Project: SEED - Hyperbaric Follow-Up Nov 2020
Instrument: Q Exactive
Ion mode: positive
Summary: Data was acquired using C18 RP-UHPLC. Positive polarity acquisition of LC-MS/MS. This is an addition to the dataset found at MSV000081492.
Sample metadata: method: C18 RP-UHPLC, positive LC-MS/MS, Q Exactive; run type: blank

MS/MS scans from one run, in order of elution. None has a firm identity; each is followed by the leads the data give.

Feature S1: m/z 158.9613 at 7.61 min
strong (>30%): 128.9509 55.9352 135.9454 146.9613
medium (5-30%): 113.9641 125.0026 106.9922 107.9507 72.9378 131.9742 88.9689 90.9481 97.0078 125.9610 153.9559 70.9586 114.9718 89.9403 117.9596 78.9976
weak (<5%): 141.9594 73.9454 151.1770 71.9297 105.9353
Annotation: Likely inorganic or metal-containing ion. Confidence 0.80.

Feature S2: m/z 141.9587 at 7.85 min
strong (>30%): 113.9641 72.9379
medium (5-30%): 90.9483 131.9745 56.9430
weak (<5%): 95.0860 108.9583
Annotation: Likely inorganic or metal-containing ion. Confidence 0.80.

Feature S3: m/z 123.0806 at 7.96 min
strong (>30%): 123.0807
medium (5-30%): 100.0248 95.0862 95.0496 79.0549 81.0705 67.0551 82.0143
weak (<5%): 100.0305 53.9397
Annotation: Ion C8H11O+, likely [M+H]+ of C8H10O; structure open. Confidence 0.87.
Annotated peaks: m/z 67.0551 C5H7+ loss of C3H4O; m/z 79.0549 C6H7+ loss of C2H4O; m/z 81.0705 C6H9+ loss of C2H2O; m/z 95.0496 C6H7O+ loss of C2H4; m/z 95.0862 C7H11+ loss of CO; m/z 123.0807 precursor
Possible structures for C8H10O [M+H]+ (probability): 4-Ethylphenol, CCc1ccc(O)cc1: 0.16; 2-Ethylphenol, CCc1ccccc1O: 0.05; 3-Ethylphenol, CCc1cccc(O)c1: 0.05; not listed: 0.74

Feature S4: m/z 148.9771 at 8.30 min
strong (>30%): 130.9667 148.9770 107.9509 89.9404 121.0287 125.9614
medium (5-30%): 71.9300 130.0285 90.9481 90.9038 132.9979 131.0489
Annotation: Likely inorganic or metal-containing ion. Confidence 0.80.

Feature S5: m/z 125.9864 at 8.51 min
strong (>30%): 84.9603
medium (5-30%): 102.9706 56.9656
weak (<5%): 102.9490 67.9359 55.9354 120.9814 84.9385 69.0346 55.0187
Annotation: Likely calcium adduct ion: CaC3H4NO2+. Confidence 0.65.

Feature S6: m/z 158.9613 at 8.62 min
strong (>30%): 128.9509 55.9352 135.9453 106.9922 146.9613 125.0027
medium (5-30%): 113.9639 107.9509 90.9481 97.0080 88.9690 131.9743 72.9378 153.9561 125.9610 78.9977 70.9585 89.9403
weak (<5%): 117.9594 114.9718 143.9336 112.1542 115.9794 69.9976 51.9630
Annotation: Likely inorganic or metal-containing ion. Confidence 0.80.

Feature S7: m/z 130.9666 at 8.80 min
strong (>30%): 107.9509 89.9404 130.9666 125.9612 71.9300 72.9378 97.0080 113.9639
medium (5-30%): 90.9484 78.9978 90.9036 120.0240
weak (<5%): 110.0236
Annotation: Likely inorganic or metal-containing ion. Confidence 0.80.

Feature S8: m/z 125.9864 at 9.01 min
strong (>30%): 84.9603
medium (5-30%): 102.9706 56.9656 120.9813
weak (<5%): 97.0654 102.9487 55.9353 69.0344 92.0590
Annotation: Likely calcium adduct ion: CaC3H4NO2+. Confidence 0.65.

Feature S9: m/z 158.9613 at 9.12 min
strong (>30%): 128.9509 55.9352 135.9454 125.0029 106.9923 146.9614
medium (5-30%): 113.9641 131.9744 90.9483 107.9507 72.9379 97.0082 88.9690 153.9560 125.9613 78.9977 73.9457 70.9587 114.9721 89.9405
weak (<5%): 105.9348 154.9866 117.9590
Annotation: Likely inorganic or metal-containing ion. Confidence 0.80.

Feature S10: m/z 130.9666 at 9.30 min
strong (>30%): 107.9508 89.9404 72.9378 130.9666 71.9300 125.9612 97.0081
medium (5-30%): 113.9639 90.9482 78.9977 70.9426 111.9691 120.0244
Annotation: Likely inorganic or metal-containing ion. Confidence 0.80.

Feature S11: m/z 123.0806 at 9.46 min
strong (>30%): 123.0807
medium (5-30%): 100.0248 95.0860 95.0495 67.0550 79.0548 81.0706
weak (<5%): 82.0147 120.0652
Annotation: Ion C8H11O+, likely [M+H]+ of C8H10O; structure open. Confidence 0.78.
Annotated peaks: m/z 67.0550 C5H7+ loss of C3H4O; m/z 79.0548 C6H7+ loss of C2H4O; m/z 81.0706 C6H9+ loss of C2H2O; m/z 95.0495 C6H7O+ loss of C2H4; m/z 95.0860 C7H11+ loss of CO; m/z 123.0807 precursor
Possible structures for C8H10O [M+H]+ (probability): 4-Ethylphenol, CCc1ccc(O)cc1: 0.03; 1-Phenylethanol, CC(O)c1ccccc1: 0.03; 2-Ethylphenol, CCc1ccccc1O: 0.03; 2-Methylbenzyl alcohol, Cc1ccccc1CO: 0.03; not listed: 0.88

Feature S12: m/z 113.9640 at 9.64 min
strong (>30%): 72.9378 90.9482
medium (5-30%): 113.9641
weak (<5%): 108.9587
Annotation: Likely iron adduct ion: FeC2H4NO+. Confidence 0.97.

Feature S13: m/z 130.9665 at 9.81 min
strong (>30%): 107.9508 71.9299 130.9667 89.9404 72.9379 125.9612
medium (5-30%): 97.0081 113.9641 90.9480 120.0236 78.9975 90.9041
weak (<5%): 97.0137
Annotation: Likely inorganic or metal-containing ion. Confidence 0.80.

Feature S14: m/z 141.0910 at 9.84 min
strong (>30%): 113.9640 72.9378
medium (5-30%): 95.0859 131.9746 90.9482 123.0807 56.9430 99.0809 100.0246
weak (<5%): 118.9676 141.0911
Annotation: Ion C8H13O2+, likely [M+H]+ of C8H12O2; structure open. Some main peaks are unassigned, so the spectrum may be mixed.

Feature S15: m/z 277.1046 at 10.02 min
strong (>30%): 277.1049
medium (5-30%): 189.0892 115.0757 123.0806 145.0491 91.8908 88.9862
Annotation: Best ion formula, uncertain: C13H18NaO5+. Confidence 0.75.
Annotated peaks: m/z 88.9862 C2HO4+; m/z 115.0757 C6H11O2+; m/z 123.0806 C8H11O+; m/z 145.0491 C6H9O4+; m/z 189.0892 C10H14NaO2+ loss of C3H4O3; m/z 277.1049 precursor
